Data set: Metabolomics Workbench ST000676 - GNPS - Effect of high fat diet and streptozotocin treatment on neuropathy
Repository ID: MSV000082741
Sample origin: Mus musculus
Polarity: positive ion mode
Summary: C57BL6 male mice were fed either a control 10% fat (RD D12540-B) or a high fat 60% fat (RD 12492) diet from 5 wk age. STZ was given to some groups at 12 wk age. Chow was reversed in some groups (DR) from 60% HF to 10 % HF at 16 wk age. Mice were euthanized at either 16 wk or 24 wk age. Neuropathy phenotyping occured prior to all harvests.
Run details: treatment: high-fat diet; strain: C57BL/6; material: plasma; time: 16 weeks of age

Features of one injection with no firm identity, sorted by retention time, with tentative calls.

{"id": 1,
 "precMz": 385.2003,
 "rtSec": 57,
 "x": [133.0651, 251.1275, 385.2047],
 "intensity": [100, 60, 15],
 "label": ["C9H9O+", "C14H19O4+", "C23H29O5+ precursor"]}
ID: Likely formula C23H28O5 ([M+H]+, ion C23H29O5+). (p = 0.86)

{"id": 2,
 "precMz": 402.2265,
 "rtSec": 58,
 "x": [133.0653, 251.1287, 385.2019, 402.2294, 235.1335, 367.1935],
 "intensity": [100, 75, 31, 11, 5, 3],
 "label": ["C9H9O+", "C14H19O4+", "C23H29O5+ loss of NH3", "C23H32NO5+ precursor", "C14H19O3+", ""]}
ID: Best ion formula, uncertain: C23H32NO5+. (p = 0.67)

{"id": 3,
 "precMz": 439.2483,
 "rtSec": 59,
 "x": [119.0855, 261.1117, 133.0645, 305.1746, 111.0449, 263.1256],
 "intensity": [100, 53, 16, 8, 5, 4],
 "label": ["C9H11+", "C15H17O4+", "C9H9O+", "C18H25O4+", "C6H7O2+", ""]}
ID: Best ion formula, uncertain: C27H35O5+. (p = 0.57)

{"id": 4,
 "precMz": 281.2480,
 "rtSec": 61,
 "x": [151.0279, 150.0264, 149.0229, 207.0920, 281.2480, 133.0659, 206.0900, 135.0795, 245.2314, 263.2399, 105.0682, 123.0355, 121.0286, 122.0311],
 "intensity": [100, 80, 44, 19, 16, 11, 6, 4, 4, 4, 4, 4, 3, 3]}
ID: Best ion formula, uncertain: C18H33O2+. May be an in-source fragment. Some main peaks are unassigned, so the spectrum may be mixed.

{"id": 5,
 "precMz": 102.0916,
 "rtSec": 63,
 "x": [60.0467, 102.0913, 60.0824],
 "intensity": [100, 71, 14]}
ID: Best ion formula, uncertain: C5H12NO+.

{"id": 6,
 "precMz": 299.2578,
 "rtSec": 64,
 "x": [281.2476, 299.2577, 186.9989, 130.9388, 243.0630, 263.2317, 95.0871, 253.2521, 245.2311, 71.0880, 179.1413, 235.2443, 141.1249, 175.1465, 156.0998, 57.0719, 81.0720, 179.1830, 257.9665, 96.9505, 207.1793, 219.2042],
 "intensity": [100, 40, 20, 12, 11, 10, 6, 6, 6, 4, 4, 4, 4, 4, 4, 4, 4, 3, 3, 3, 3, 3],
 "label": ["C18H33O2+ loss of H2O", "C18H35O3+ precursor", "", "", "", "", "", "C17H33O+ loss of CH2O2", "", "", "", "", "", "", "", "", "", "", "", "", "", ""]}
ID: Likely formula C18H34O3 ([M+H]+, ion C18H35O3+). This scan alone may not settle the call. (p = 0.77).
Candidates for C18H34O3 [M+H]+, with the chance of each: 10-Oxooctadecanoic acid, CCCCCCCCC(=O)CCCCCCCCC(=O)O 0.12; 12-Oxooctadecanoic acid, CCCCCCC(=O)CCCCCCCCCCC(=O)O 0.06; 4-Oxooctadecanoic acid, CCCCCCCCCCCCCCC(=O)CCC(=O)O 0.03; something else 0.79

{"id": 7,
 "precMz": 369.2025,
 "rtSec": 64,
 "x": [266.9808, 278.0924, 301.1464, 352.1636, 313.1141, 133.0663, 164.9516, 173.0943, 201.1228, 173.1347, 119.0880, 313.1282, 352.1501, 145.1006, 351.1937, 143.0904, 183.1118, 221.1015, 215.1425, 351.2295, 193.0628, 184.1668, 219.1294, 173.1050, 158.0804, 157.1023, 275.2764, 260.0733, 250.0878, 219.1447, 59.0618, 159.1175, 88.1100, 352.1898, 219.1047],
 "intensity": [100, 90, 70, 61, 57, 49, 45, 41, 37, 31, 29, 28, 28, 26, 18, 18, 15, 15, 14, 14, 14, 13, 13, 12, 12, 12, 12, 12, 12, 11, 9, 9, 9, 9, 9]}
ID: Best ion formula, uncertain: C21H30NaO4+. This scan alone may not settle the call.

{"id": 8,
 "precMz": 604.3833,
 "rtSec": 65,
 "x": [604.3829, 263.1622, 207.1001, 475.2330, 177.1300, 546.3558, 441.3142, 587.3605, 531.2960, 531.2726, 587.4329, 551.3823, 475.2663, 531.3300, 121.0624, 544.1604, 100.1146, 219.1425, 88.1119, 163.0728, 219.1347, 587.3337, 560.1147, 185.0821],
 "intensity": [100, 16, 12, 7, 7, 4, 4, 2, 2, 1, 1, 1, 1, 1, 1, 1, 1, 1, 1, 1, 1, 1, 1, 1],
 "label": ["C34H54NO8+ precursor", "", "C12H15O3+", "C26H35O8+", "", "C32H50O7+•", "C32H41O+", "C34H51O8+ loss of NH3", "C30H43O8+ loss of C4H11N", "", "", "", "C27H39O7+", "C31H47O7+ loss of C3H7NO", "", "", "", "", "", "", "", "", "", ""]}
ID: Ion formula C34H54NO8+; adduct and structure open. (p = 0.98)

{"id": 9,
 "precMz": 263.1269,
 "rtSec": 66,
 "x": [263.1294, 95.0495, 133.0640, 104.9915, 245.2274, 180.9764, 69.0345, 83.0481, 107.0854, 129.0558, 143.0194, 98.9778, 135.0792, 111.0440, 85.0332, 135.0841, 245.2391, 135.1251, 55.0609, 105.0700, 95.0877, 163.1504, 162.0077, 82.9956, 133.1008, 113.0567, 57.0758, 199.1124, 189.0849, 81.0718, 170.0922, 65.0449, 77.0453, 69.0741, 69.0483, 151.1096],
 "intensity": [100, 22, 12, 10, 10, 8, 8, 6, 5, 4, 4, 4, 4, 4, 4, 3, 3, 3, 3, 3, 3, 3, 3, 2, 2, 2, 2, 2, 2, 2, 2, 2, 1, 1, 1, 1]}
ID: Ion formula C15H19O4+; adduct and structure open. This scan alone may not settle the call.

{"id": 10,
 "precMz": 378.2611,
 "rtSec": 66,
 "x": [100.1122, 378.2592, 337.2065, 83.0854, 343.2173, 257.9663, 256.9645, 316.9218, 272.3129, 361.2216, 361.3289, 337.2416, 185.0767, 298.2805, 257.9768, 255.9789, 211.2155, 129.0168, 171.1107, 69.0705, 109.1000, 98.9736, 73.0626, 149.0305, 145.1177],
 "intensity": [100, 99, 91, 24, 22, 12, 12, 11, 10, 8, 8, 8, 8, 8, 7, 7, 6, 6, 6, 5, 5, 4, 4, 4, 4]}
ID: By mass alone: 100.1122 C6H14N+, 83.0854 C6H11+. No formula scored well. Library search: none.

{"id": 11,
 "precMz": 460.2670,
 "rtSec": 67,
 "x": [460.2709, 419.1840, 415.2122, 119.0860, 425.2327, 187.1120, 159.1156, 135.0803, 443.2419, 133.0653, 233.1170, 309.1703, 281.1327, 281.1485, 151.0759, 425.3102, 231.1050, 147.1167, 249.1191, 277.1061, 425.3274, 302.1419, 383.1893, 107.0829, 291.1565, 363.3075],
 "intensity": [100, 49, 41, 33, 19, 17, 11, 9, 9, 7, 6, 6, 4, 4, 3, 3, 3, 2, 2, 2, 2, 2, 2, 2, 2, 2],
 "label": ["C26H38NO6+ precursor", "", "C24H31O6+ loss of C2H7N", "C9H11+", "C26H33O5+ loss of H2O + NH3", "C13H15O+", "", "C9H11O+", "C26H35O6+ loss of NH3", "C9H9O+", "C14H17O3+", "C17H25O5+", "", "", "C9H11O2+", "", "", "C11H15+", "", "C15H17O5+", "", "", "", "", "", ""]}
ID: Best ion formula, uncertain: C26H38NO6+. This scan alone may not settle the call. (p = 0.60)

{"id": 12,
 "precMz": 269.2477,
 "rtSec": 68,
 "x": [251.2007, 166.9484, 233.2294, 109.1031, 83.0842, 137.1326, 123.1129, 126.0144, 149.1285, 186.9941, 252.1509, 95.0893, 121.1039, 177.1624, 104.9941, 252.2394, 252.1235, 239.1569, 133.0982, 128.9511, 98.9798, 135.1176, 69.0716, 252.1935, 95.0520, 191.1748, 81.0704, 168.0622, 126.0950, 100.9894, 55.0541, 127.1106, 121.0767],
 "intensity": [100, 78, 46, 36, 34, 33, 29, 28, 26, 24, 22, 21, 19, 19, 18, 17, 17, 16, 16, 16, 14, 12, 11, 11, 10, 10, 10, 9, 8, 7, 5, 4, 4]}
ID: By mass alone: 137.1326 C10H17+, 81.0704 C6H9+, 55.0541 C4H7+. No formula scored well. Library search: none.

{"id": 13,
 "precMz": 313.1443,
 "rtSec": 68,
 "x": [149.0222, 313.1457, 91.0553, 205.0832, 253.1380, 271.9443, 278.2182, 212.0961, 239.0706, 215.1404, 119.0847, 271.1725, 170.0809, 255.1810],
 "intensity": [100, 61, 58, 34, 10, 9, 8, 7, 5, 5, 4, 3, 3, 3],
 "label": ["C8H5O3+", "C19H21O4+ precursor", "C7H7+", "", "", "", "", "", "C15H11O3+ loss of C4H10O", "", "", "", "", ""]}
ID: Best ion formula, uncertain: C19H21O4+. This spectrum alone may not be enough to confirm it. (p = 0.67).
Candidates for C19H20O4 [M+H]+, with the chance of each: Benzyl butyl phthalate, CCCCOC(=O)c1ccccc1C(=O)OCc1ccccc1 0.56; something else 0.44

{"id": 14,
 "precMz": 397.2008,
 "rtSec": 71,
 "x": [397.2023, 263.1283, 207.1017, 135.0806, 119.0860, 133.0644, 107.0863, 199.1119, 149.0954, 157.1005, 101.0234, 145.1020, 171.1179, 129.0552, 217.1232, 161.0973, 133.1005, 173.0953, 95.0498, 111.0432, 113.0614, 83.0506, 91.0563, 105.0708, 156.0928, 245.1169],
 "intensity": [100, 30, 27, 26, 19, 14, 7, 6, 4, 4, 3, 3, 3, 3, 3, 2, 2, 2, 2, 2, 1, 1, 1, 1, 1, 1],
 "label": ["C24H29O5+ precursor", "C15H19O4+", "C12H15O3+", "C9H11O+", "C9H11+", "C9H9O+", "C8H11+", "C14H15O+", "C10H13O+", "C12H13+", "C4H5O3+", "C11H13+", "C13H15+", "C6H9O3+", "C14H17O2+", "", "C10H13+", "C12H13O+", "C6H7O+", "C6H7O2+", "", "", "", "", "", ""]}
ID: Best ion formula, uncertain: C24H29O5+. (p = 0.58).
Candidates for C24H30O6 [M+H-H2O]+, with the chance of each: Dimethyldibenzylidene sorbitol, Cc1ccc(C2OC3COC(c4ccc(C)c(C)c4)OC3C(C(O)CO)O2)cc1C 0.10; Cc1cc(C)cc(C2OC3COC(c4cc(C)cc(C)c4)OC3C(C(O)CO)O2)c1 0.03; something else 0.87

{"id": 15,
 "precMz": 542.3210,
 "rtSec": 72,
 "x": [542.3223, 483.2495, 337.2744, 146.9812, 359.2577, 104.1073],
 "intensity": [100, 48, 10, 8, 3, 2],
 "label": ["C26H50NNaO7P+ precursor", "C23H41NaO7P+ loss of C3H9N", "C21H37O3+", "C2H5NaO4P+", "", "C5H14NO+"]}
ID: Likely formula C26H50NO7P ([M+Na]+, ion C26H50NNaO7P+). (p = 0.96)

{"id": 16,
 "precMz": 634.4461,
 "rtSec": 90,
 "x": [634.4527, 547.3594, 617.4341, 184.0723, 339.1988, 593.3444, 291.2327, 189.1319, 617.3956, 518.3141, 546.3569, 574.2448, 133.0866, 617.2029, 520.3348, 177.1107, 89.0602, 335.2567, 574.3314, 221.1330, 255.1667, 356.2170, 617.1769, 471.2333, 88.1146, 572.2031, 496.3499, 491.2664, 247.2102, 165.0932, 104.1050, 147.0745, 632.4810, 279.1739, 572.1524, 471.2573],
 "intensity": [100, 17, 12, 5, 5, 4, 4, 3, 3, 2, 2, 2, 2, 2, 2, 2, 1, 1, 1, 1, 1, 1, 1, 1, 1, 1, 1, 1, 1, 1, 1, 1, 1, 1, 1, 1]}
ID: By mass alone: 133.0866 C6H13O3+, 89.0602 C4H9O2+. No formula scored well. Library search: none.
